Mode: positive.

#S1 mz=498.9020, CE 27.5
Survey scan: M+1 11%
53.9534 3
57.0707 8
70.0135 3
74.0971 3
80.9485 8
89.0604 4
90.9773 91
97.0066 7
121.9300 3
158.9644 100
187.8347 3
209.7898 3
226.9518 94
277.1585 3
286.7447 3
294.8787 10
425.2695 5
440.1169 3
Likely salt cluster ion: C7H3O10F6Na6+. It comes off at 268 s.

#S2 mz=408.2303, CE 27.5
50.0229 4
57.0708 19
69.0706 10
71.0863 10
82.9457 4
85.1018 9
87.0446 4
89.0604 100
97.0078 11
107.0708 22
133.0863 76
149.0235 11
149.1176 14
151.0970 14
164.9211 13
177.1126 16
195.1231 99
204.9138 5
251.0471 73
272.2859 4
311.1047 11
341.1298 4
Fragments with one fitting formula: 151.0970 C6H15O4+, 149.1176 C7H17O3+, 133.0863 C6H13O3+, 107.0708 C4H11O3+, 89.0604 C4H9O2+, 85.1018 C6H13+. Commonly read as 133.0863 (polyethylene glycol unit), 89.0604 (polyethylene glycol unit), though other structures fit. The spectrum may be mixed. It comes off at 269 s.

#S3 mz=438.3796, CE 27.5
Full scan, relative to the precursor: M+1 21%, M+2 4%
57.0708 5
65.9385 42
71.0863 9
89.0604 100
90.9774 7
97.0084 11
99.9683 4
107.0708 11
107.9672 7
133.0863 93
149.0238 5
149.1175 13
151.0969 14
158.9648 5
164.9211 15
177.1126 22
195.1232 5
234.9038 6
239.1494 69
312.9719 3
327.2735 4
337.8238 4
Ion C23H52NO6+, likely [M+NH4]+ of C23H48O6; structure open. Class: Organooxygen compounds. It comes off at 270 s.
Structure candidates for C23H48O6 [M+NH4]+, most likely first: 0.30 2-[2-[2-[2-(2-tridecoxyethoxy)ethoxy]ethoxy]ethoxy]ethanol, CCCCCCCCCCCCCOCCOCCOCCOCCOCCO; 0.07 CCCCCCCCCCCC(C)OCCOCCOCCOCCOCCO (in silico); 0.63 other
Annotated peaks: m/z 57.0708 C4H9+; m/z 71.0863 C5H11+; m/z 107.0708 C4H11O3+; m/z 149.1175 C7H17O3+; m/z 151.0969 C6H15O4+; m/z 195.1232 C8H19O5+; m/z 239.1494 C10H23O6+

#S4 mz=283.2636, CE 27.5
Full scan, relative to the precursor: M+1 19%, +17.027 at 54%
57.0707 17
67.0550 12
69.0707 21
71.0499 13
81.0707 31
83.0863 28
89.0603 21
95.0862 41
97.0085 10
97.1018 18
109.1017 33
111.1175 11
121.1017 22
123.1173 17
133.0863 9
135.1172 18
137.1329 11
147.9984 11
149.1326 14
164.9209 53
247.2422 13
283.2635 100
Ion C18H35O2+, likely [M+H]+ of C18H34O2; structure open. It comes off at 271 s.
Annotated peaks: m/z 57.0707 C4H9+; m/z 67.0550 C5H7+; m/z 69.0707 C5H9+; m/z 71.0499 C4H7O+; m/z 81.0707 C6H9+; m/z 83.0863 C6H11+; m/z 95.0862 C7H11+; m/z 97.1018 C7H13+; m/z 109.1017 C8H13+; m/z 111.1175 C8H15+; m/z 121.1017 C9H13+; m/z 123.1173 C9H15+; m/z 135.1172 C10H15+; m/z 137.1329 C10H17+; m/z 149.1326 C11H17+; m/z 247.2422 C18H31+ (2 H2O lost); m/z 283.2635 C18H35O2+ (precursor)

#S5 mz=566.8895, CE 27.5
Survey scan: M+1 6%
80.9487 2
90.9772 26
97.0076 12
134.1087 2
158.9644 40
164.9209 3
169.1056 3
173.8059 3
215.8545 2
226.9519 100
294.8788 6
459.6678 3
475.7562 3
Likely inorganic or metal-containing ion. It comes off at 271 s.

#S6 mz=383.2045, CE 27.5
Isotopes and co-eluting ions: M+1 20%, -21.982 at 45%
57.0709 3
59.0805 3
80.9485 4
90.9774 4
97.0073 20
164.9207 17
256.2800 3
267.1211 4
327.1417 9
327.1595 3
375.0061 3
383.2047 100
The ion is C18H32NaO7+. A better scan would help confirm this. It comes off at 274 s.

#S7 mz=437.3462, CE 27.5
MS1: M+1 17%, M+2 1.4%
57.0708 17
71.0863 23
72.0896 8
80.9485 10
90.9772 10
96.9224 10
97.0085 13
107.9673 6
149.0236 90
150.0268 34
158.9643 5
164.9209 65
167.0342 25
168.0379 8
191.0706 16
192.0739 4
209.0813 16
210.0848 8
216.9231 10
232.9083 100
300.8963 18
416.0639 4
The ion is C26H46NO4+. The selected precursor is its M+1 isotope peak. It comes off at 275 s.

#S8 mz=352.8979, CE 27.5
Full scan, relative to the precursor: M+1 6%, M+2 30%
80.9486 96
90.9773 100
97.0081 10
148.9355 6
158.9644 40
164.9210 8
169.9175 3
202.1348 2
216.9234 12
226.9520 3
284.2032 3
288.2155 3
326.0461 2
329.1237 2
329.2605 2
Likely inorganic or metal-containing ion. It comes off at 275 s.

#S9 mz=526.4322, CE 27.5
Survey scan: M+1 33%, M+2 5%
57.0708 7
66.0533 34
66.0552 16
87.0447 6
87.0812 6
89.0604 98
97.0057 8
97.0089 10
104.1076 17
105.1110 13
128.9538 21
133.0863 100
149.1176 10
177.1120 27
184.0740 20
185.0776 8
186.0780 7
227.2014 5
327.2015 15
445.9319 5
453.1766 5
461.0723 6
Ion C27H60NO8+, likely [M+NH4]+ of C27H56O8; structure open. Class: Organooxygen compounds. It comes off at 276 s.
Structure candidates for C27H56O8 [M+NH4]+, most likely first: 0.26 CCCCCCCCCCCCCOCCOCCOCCOCCOCCOCCOCCO; 0.07 CC(C)CCCCCCCCCCOCCOCCOCCOCCOCCOCCOCCO; 0.04 CCCCCCCCCCCC(C)OCCOCCOCCOCCOCCOCCOCCO (in silico); 0.63 other
Annotated peaks: m/z 57.0708 C4H9+; m/z 87.0447 C4H7O2+; m/z 87.0812 C5H11O+; m/z 149.1176 C7H17O3+; m/z 184.0740 C9H12O4+•; m/z 227.2014 C14H27O2+; m/z 327.2015 C14H31O8+

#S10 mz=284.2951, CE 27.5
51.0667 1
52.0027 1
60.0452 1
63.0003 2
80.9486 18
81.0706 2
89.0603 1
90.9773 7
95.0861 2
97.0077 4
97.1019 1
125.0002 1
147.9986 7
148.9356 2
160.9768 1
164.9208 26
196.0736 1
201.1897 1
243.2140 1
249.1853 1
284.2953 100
Fragments with one fitting formula: 97.1019 C7H13+. The spectrum may be mixed. It comes off at 280 s.

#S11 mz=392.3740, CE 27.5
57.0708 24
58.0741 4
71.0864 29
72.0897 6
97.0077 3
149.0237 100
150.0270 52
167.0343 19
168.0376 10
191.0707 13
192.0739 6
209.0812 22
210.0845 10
Ion formula probably C22H50NO4+. The spectrum may be mixed. It comes off at 282 s.

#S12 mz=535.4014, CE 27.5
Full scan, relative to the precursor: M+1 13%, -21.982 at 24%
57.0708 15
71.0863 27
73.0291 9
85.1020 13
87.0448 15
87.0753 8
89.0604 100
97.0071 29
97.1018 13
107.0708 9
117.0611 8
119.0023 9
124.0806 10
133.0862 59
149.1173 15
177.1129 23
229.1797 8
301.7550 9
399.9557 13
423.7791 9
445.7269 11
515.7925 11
Likely multiply charged ion. This ion alone may not settle the call. It comes off at 282 s.

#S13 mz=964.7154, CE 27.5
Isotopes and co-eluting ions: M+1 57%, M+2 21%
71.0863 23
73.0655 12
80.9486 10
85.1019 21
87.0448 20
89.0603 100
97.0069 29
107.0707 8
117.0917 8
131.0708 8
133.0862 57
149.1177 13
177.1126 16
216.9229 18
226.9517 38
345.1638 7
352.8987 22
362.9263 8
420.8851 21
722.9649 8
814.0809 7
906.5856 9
Ion C48H102NO17+, likely [M+NH4]+ of C48H98O17; structure open. It comes off at 282 s.
Structure candidates for C48H98O17 [M+NH4]+, most likely first: 0.47 CCCCCCCCCCCCCCCCOCCOCCOCCOCCOCCOCCOCCOCCOCCOCCOCCOCCOCCOCCOCCOCCO; 0.53 other
Annotated peaks: m/z 71.0863 C5H11+; m/z 73.0655 C4H9O+; m/z 85.1019 C6H13+; m/z 87.0448 C4H7O2+; m/z 89.0603 C4H9O2+; m/z 107.0707 C4H11O3+; m/z 117.0917 C6H13O2+; m/z 131.0708 C6H11O3+; m/z 133.0862 C6H13O3+; m/z 149.1177 C7H17O3+; m/z 177.1126 C8H17O4+

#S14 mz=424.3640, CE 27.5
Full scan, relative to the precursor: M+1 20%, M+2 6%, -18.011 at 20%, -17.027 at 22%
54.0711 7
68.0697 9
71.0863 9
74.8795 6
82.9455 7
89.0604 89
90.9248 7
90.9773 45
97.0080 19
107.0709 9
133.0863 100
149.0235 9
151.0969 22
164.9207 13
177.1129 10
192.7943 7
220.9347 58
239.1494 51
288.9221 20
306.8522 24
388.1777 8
Tentatively Laureth-5, CCCCCCCCCCCCOCCOCCOCCOCCOCCO or a related isomer (C22H46O6, [M+NH4]+). Class: Organooxygen compounds. It comes off at 282 s.
Structure candidates for C22H46O6 [M+NH4]+, most likely first: 0.59 Laureth-5, CCCCCCCCCCCCOCCOCCOCCOCCOCCO; 0.11 CCCCCCCCCCC(C)OCCOCCOCCOCCOCCO; 0.30 other
Annotated peaks: m/z 71.0863 C5H11+; m/z 107.0709 C4H11O3+; m/z 151.0969 C6H15O4+; m/z 239.1494 C10H23O6+

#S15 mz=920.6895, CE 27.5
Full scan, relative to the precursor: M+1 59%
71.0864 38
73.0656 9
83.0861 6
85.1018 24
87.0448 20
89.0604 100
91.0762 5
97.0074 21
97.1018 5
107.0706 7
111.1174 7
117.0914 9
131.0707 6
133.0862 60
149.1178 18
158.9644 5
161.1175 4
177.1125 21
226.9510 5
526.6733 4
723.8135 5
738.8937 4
[M+NH4]+ of C46H94O16; probably CCCCCCCCCCCCCCCCOCCOCCOCCOCCOCCOCCOCCOCCOCCOCCOCCOCCOCCOCCOCCO or a near isomer. It comes off at 284 s.
Structure candidates for C46H94O16 [M+NH4]+, most likely first: 0.71 CCCCCCCCCCCCCCCCOCCOCCOCCOCCOCCOCCOCCOCCOCCOCCOCCOCCOCCOCCOCCO; 0.29 other
Annotated peaks: m/z 71.0864 C5H11+; m/z 73.0656 C4H9O+; m/z 83.0861 C6H11+; m/z 85.1018 C6H13+; m/z 87.0448 C4H7O2+; m/z 89.0604 C4H9O2+; m/z 91.0762 C4H11O2+; m/z 97.1018 C7H13+; m/z 107.0706 C4H11O3+; m/z 111.1174 C8H15+; m/z 117.0914 C6H13O2+; m/z 131.0707 C6H11O3+; m/z 133.0862 C6H13O3+; m/z 149.1178 C7H17O3+; m/z 161.1175 C8H17O3+; m/z 177.1125 C8H17O4+

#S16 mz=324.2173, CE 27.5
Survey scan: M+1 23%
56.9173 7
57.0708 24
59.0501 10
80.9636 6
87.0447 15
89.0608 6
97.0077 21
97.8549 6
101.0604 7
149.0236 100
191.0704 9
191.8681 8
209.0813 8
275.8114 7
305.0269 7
Ion C18H30NO4+, likely [M+NH4]+ of C18H26O4; structure open. Class: Benzene and substituted derivatives. It comes off at 285 s.
Structure candidates for C18H26O4 [M+NH4]+, most likely first: 0.16 2-O-heptyl 1-O-propyl benzene-1,2-dicarboxylate, CCCCCCCOC(=O)c1ccccc1C(=O)OCCC; 0.06 CCCOC(=O)c1ccccc1C(=O)OC(C(C)C)C(C)C; 0.05 4-O-heptyl 1-O-propyl benzene-1,4-dicarboxylate, CCCCCCCOC(=O)c1ccc(C(=O)OCCC)cc1; 0.03 3-O-heptyl 1-O-propyl benzene-1,3-dicarboxylate, CCCCCCCOC(=O)c1cccc(C(=O)OCCC)c1; 0.70 other
Annotated peaks: m/z 57.0708 C4H9+; m/z 59.0501 C3H7O+; m/z 87.0447 C4H7O2+; m/z 101.0604 C5H9O2+; m/z 149.0236 C8H5O3+; m/z 209.0813 C11H13O4+

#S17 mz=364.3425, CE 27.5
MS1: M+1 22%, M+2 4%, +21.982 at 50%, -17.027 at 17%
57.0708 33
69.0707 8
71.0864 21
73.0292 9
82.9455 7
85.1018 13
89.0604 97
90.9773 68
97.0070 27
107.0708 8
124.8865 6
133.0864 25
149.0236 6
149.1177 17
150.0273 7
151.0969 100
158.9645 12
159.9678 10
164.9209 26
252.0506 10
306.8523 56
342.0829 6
Tentatively 2-[2-(2-tetradecoxyethoxy)ethoxy]ethanol, CCCCCCCCCCCCCCOCCOCCOCCO or a related isomer (C20H42O4, [M+NH4]+). It comes off at 285 s.
Structure candidates for C20H42O4 [M+NH4]+, most likely first: 0.60 2-[2-(2-tetradecoxyethoxy)ethoxy]ethanol, CCCCCCCCCCCCCCOCCOCCOCCO; 0.40 other
Annotated peaks: m/z 57.0708 C4H9+; m/z 69.0707 C5H9+; m/z 71.0864 C5H11+; m/z 73.0292 C3H5O2+; m/z 85.1018 C6H13+; m/z 107.0708 C4H11O3+; m/z 149.1177 C7H17O3+; m/z 151.0969 C6H15O4+

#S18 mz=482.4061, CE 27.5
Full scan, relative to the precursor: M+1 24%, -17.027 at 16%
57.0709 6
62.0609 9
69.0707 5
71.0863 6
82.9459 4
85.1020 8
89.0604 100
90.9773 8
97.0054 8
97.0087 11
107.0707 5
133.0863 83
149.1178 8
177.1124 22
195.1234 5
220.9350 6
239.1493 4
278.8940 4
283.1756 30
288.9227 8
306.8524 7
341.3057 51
Ion C25H56NO7+, likely [M+NH4]+ of C25H52O7; structure open. It comes off at 286 s.
Structure candidates for C25H52O7 [M+NH4]+, most likely first: 0.30 CCCCCCCCCCCCCOCCOCCOCCOCCOCCOCCO; 0.06 CCCCCCCCCCCC(C)OCCOCCOCCOCCOCCOCCO (in silico); 0.64 other
Annotated peaks: m/z 57.0709 C4H9+; m/z 69.0707 C5H9+; m/z 71.0863 C5H11+; m/z 85.1020 C6H13+; m/z 107.0707 C4H11O3+; m/z 149.1178 C7H17O3+; m/z 195.1234 C8H19O5+; m/z 239.1493 C10H23O6+; m/z 283.1756 C12H27O7+

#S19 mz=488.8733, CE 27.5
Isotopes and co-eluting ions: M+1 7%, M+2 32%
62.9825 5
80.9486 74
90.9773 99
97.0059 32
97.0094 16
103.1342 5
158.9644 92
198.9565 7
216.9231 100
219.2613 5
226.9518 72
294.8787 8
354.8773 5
Likely inorganic or metal-containing ion. It comes off at 287 s.

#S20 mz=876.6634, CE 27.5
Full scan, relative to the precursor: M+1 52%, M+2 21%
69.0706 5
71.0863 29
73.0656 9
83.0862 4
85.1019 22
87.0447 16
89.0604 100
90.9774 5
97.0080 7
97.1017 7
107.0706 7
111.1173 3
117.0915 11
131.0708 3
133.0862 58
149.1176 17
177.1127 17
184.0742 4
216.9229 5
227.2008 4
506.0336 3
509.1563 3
Tentatively CCCCCCCCCCCCCCCCOCCOCCOCCOCCOCCOCCOCCOCCOCCOCCOCCOCCOCCOCCO or a related isomer (C44H90O15, [M+NH4]+). Class: Organooxygen compounds. It comes off at 287 s.
Structure candidates for C44H90O15 [M+NH4]+, most likely first: 0.59 CCCCCCCCCCCCCCCCOCCOCCOCCOCCOCCOCCOCCOCCOCCOCCOCCOCCOCCOCCO; 0.41 other
Annotated peaks: m/z 69.0706 C5H9+; m/z 71.0863 C5H11+; m/z 73.0656 C4H9O+; m/z 83.0862 C6H11+; m/z 85.1019 C6H13+; m/z 87.0447 C4H7O2+; m/z 89.0604 C4H9O2+; m/z 97.1017 C7H13+; m/z 107.0706 C4H11O3+; m/z 117.0915 C6H13O2+; m/z 133.0862 C6H13O3+; m/z 149.1176 C7H17O3+; m/z 177.1127 C8H17O4+; m/z 227.2008 C14H27O2+

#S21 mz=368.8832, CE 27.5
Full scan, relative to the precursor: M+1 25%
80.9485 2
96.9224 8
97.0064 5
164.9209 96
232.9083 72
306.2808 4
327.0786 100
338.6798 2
Likely inorganic or metal-containing ion. It comes off at 287 s.

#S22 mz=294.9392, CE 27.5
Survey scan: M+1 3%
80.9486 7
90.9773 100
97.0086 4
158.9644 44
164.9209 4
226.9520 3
Likely inorganic or metal-containing ion. It comes off at 288 s.

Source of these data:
Sample origin: Homo sapiens
MS platform: Thermo Q Exactive Orbitrap
Sample: method: ACN phase; reversed phase C18; positive mode; time: day 0; extract: ACN phase; strain: TERT-hWA; material: Adipocyte spheroids; treatment: adipogenic differentiation cocktail
Project: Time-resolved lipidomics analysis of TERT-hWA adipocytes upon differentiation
